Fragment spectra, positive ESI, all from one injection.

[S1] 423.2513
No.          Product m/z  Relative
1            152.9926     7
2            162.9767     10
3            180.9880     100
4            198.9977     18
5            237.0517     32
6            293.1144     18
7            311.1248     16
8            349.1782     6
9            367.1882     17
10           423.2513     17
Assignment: Likely dibutyl 2-dibutoxyphosphorylbutanedioate, CCCCOC(=O)CC(C(=O)OCCCC)P(=O)(OCCCC)OCCCC (C20H39O7P, [M+H]+). RT = 298 s.
Annotated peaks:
  m/z 152.9926 C3H6O5P+
  m/z 162.9767 C4H4O5P+
  m/z 180.9880 C4H6O6P+
  m/z 198.9977 C4H8O7P+
  m/z 237.0517 C8H14O6P+
  m/z 293.1144 C12H22O6P+
  m/z 311.1248 C12H24O7P+
  m/z 349.1782 C16H30O6P+ (loss of C4H10O)
  m/z 367.1882 C16H32O7P+ (loss of C4H8)
  m/z 423.2513 C20H40O7P+ (precursor)
Chance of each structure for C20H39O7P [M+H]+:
  dibutyl 2-dibutoxyphosphorylbutanedioate, CCCCOC(=O)CC(C(=O)OCCCC)P(=O)(OCCCC)OCCCC: 76%
  other: 24%

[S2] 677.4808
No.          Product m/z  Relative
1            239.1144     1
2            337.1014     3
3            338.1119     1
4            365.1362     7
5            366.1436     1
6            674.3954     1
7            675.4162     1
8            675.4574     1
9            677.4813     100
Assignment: Best ion formula, uncertain: C34H70NaO11+. This ion alone may not settle the call. RT = 299 s

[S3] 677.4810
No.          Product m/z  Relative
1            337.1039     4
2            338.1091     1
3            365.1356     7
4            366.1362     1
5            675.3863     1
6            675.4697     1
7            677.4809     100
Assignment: Best ion formula, uncertain: C34H70NaO11+. This ion alone may not settle the call. RT = 300 s

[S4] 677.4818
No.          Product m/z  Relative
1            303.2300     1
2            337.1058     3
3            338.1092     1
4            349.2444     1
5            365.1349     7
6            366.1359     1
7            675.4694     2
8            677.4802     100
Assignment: Best ion formula, uncertain: C34H70NaO11+. This ion alone may not settle the call. RT = 301 s

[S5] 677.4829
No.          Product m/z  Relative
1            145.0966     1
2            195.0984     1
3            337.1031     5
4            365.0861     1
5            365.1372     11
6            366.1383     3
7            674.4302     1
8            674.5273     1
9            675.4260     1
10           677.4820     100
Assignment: Best ion formula, uncertain: C34H70NaO11+. This ion alone may not settle the call. RT = 303 s

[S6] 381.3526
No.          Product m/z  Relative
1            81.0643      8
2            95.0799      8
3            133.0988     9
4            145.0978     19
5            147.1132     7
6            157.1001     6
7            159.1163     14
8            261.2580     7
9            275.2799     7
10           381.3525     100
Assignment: Best ion formula, uncertain: C28H45+. A better scan would help confirm this. RT = 304 s

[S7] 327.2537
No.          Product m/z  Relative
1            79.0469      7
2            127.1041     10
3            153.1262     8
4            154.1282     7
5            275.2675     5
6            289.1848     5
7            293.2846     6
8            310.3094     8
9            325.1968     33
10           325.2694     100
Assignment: Best ion formula, uncertain: C19H35O4+. A better scan would help confirm this. Some main peaks are unassigned, so the spectrum may be mixed. RT = 306 s

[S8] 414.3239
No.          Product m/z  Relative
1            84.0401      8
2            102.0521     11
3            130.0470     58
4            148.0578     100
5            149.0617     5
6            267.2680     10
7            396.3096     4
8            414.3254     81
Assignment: Best ion formula, uncertain: C23H44NO5+. A better scan would help confirm this. RT = 307 s

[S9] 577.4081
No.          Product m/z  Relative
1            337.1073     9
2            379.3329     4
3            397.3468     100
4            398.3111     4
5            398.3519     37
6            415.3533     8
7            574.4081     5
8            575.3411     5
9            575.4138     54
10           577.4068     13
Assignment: Best ion formula, uncertain: C34H57O7+. A better scan would help confirm this. RT = 308 s.
Annotated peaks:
  m/z 379.3329 C28H43+
  m/z 397.3468 C28H45O+
  m/z 415.3533 C28H47O2+
  m/z 577.4068 C34H57O7+ (precursor)
Chance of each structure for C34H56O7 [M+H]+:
  CC1CCC2(CC3CC4C5CCC6CC(OC7OC(CO)C(O)C(O)C7O)CCC6(C)C5CCC4(C)C3C2C)OC1: 16%
  CC(C)C(C)CCC(C)C1CCC2C3CC=C4CC(OC5OC(CO)C(O)C(O)C5O)CCC4(C)C3C(=O)CC12C: 10%
  other: 74%

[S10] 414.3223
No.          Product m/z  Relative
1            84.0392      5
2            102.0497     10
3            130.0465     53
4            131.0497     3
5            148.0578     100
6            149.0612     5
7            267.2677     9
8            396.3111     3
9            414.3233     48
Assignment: Best ion formula, uncertain: C23H44NO5+. The call may need more than this one scan. Some main peaks are unassigned, so the spectrum may be mixed. RT = 308 s

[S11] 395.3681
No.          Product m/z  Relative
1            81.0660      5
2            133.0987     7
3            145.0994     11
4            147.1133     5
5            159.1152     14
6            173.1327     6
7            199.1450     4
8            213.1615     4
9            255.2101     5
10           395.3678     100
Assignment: Best ion formula, uncertain: C29H47+. RT = 309 s.
Annotated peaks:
  m/z 145.0994 C11H13+
  m/z 159.1152 C12H15+
  m/z 173.1327 C13H17+
  m/z 213.1615 C16H21+
  m/z 255.2101 C19H27+
  m/z 395.3678 C29H47+ (precursor)
Chance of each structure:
  Ikshusterol, CCC(CCC(C)C1CCC2C3C(O)C=C4CC(O)CCC4(C)C3CCC12C)C(C)C as [M+H-2H2O]+: 19%
  Stigmast-4-ene-3,6-diol, CCC(CCC(C)C1CCC2C3CC(O)C4=CC(O)CCC4(C)C3CCC12C)C(C)C as [M+H-2H2O]+: 4%
  CCC(CCC(C)C1CCC2C3C=CC4=CC=CCC4(C)C3CCC12C)C(C)C as [M+H]+: 4%
  other: 73%

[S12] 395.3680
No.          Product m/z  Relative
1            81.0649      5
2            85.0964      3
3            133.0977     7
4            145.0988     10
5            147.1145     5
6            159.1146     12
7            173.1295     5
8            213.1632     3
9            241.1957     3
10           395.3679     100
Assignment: Best ion formula, uncertain: C29H47+. Likely class: Steroids and steroid derivatives. RT = 309 s.
Annotated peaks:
  m/z 147.1145 C11H15+
  m/z 159.1146 C12H15+
  m/z 213.1632 C16H21+
  m/z 241.1957 C18H25+
  m/z 395.3679 C29H47+ (precursor)
Chance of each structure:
  Ikshusterol, CCC(CCC(C)C1CCC2C3C(O)C=C4CC(O)CCC4(C)C3CCC12C)C(C)C as [M+H-2H2O]+: 19%
  Stigmast-4-ene-3,6-diol, CCC(CCC(C)C1CCC2C3CC(O)C4=CC(O)CCC4(C)C3CCC12C)C(C)C as [M+H-2H2O]+: 4%
  CCC(CCC(C)C1CCC2C3C=CC4=CC=CCC4(C)C3CCC12C)C(C)C as [M+H]+: 4%
  other: 73%

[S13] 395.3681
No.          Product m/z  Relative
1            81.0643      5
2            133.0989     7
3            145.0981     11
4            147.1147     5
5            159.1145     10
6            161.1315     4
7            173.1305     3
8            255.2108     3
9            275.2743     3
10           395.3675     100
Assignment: Best ion formula, uncertain: C29H47+. RT = 310 s.
Annotated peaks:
  m/z 133.0989 C10H13+
  m/z 147.1147 C11H15+
  m/z 159.1145 C12H15+
  m/z 161.1315 C12H17+
  m/z 173.1305 C13H17+
  m/z 255.2108 C19H27+
  m/z 275.2743 C20H35+
  m/z 395.3675 C29H47+ (precursor)
Chance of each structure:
  Ikshusterol, CCC(CCC(C)C1CCC2C3C(O)C=C4CC(O)CCC4(C)C3CCC12C)C(C)C as [M+H-2H2O]+: 19%
  Stigmast-4-ene-3,6-diol, CCC(CCC(C)C1CCC2C3CC(O)C4=CC(O)CCC4(C)C3CCC12C)C(C)C as [M+H-2H2O]+: 4%
  CCC(CCC(C)C1CCC2C3C=CC4=CC=CCC4(C)C3CCC12C)C(C)C as [M+H]+: 4%
  other: 73%

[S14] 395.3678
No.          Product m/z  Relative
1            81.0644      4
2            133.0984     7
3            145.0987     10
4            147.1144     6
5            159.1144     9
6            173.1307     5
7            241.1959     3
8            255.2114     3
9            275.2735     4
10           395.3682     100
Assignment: Best ion formula, uncertain: C29H47+. A better scan would help confirm this. RT = 313 s

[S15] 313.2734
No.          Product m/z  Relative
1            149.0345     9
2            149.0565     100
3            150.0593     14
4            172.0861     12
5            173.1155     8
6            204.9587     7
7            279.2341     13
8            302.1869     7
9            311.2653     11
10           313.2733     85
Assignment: Best ion formula, uncertain: C19H37O3+. This ion alone may not settle the call. RT = 314 s

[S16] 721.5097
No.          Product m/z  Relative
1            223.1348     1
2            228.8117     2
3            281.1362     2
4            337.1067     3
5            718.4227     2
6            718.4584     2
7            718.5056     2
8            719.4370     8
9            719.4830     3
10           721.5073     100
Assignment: Best ion formula, uncertain: C36H74NaO12+. This ion alone may not settle the call. RT = 315 s

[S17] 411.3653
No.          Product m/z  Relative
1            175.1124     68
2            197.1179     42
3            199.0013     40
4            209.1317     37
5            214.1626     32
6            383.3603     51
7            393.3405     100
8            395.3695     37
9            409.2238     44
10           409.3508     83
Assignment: Best ion formula, uncertain: C29H47O+. A better scan would help confirm this. RT = 317 s

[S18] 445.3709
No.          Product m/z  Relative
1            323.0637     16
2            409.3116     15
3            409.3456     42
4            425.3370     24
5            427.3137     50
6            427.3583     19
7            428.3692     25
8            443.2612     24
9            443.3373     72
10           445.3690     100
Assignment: Best ion formula, uncertain: C29H49O3+. A better scan would help confirm this. Some main peaks are unassigned, so the spectrum may be mixed. RT = 318 s

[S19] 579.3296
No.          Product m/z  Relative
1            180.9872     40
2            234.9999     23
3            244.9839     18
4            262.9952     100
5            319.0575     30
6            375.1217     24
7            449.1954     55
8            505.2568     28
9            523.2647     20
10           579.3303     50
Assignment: Best ion formula, uncertain: C28H52O10P+. RT = 319 s.
Annotated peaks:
  m/z 180.9872 C4H6O6P+
  m/z 244.9839 C8H6O7P+
  m/z 449.1954 C20H34O9P+
  m/z 505.2568 C24H42O9P+ (loss of C4H10O)
  m/z 523.2647 C24H44O10P+ (loss of C4H8)
  m/z 579.3303 C28H52O10P+ (precursor)

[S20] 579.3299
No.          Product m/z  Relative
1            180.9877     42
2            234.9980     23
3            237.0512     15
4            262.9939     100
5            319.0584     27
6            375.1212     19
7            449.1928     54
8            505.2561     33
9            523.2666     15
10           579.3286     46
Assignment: Best ion formula, uncertain: C28H52O10P+. RT = 320 s.
Annotated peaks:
  m/z 180.9877 C4H6O6P+
  m/z 234.9980 C7H8O7P+
  m/z 449.1928 C20H34O9P+
  m/z 505.2561 C24H42O9P+ (loss of C4H10O)
  m/z 523.2666 C24H44O10P+ (loss of C4H8)
  m/z 579.3286 C28H52O10P+ (precursor)

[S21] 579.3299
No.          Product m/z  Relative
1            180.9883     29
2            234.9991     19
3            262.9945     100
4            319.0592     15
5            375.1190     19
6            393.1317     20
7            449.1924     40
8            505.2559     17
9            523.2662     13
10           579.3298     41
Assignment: Best ion formula, uncertain: C28H52O10P+. RT = 320 s.
Annotated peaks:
  m/z 180.9883 C4H6O6P+
  m/z 393.1317 C16H26O9P+
  m/z 449.1924 C20H34O9P+
  m/z 505.2559 C24H42O9P+ (loss of C4H10O)
  m/z 523.2662 C24H44O10P+ (loss of C4H8)
  m/z 579.3298 C28H52O10P+ (precursor)

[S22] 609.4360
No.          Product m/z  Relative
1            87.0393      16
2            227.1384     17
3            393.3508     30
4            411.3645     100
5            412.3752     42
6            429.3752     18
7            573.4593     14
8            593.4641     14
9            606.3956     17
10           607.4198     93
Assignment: Best ion formula, uncertain: C35H61O8+. RT = 324 s

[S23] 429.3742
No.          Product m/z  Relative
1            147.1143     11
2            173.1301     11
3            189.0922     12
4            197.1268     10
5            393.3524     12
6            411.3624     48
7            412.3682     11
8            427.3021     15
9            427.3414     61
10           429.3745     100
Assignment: The ion is C29H49O2+. A better scan would help confirm this. RT = 326 s

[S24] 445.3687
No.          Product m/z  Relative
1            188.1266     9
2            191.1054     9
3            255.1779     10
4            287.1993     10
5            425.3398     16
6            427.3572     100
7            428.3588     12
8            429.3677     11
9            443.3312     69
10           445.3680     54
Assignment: Best ion formula, uncertain: C29H49O3+. RT = 327 s

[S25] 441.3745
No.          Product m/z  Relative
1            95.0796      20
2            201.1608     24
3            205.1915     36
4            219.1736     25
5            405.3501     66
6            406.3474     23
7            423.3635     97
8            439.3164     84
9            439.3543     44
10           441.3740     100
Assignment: Best ion formula, uncertain: C30H49O2+. RT = 329 s

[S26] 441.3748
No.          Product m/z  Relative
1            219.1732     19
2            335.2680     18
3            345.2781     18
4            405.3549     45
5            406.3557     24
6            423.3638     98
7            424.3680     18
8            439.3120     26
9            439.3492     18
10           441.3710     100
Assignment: Best ion formula, uncertain: C30H49O2+. RT = 330 s.
Annotated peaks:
  m/z 219.1732 C15H23O+
  m/z 345.2781 C23H37O2+ (loss of C7H12)
  m/z 423.3638 C30H47O+ (loss of H2O)
  m/z 441.3710 C30H49O2+ (precursor)

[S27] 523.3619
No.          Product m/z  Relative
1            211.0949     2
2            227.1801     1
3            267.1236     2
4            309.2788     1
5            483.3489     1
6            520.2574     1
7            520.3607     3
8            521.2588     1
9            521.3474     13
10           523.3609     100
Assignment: Best ion formula, uncertain: C28H52NaO7+. A better scan would help confirm this. RT = 331 s

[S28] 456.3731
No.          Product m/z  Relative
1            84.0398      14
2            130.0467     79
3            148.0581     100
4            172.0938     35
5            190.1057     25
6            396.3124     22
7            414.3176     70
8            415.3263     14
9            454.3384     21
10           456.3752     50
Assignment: Unknown. RT = 334 s

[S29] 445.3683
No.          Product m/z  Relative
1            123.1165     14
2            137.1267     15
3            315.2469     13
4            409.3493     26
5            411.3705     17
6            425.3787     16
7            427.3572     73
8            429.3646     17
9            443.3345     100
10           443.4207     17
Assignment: Best ion formula, uncertain: C29H49O3+. RT = 334 s

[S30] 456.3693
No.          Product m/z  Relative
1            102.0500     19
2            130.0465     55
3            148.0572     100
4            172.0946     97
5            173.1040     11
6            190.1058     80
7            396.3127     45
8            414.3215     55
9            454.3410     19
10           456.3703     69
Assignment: Ion C26H50NO5+, likely [M+H]+ of C26H49NO5; structure open. Likely class: Carboxylic acids and derivatives. RT = 335 s.
Annotated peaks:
  m/z 172.0946 C8H14NO3+
  m/z 190.1058 C8H16NO4+
  m/z 396.3127 C23H42NO4+ (loss of C3H8O)
  m/z 414.3215 C23H44NO5+ (loss of C3H6)
  m/z 456.3703 C26H50NO5+ (precursor)
Chance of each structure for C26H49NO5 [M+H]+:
  CCCCCCCCCCCCCCCCCC(=O)NC(CCC(=O)O)C(=O)OC(C)C (in silico): 12%
  CCCCCCCCCCCCCCCCCC(=O)NC(CCC(=O)OC(C)C)C(=O)O (in silico): 6%
  other: 82%

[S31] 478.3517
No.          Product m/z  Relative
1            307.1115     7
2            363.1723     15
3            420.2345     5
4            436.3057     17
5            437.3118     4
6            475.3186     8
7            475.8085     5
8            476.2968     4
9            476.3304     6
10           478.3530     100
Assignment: Best ion formula, uncertain: C26H49NNaO5+. This ion alone may not settle the call. RT = 335 s

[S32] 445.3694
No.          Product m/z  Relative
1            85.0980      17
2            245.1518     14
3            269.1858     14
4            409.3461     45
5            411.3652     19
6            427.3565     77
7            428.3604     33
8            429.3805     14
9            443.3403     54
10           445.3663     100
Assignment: Best ion formula, uncertain: C29H49O3+. RT = 336 s

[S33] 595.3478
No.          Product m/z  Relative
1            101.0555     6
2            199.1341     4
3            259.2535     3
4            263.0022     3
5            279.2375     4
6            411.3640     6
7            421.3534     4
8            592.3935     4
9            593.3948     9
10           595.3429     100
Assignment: Best ion formula, uncertain: C30H52NaO10+. This ion alone may not settle the call. RT = 337 s

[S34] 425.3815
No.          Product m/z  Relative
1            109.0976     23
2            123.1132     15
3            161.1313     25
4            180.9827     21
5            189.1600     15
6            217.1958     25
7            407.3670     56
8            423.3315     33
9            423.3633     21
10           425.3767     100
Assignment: The ion is C30H49O+. A better scan would help confirm this. RT = 338 s

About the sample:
Organism or sample type: Homo sapiens
Acquired on: maXis
Material: skin
Clinical group: healthy
Data set: DrugMetabolism
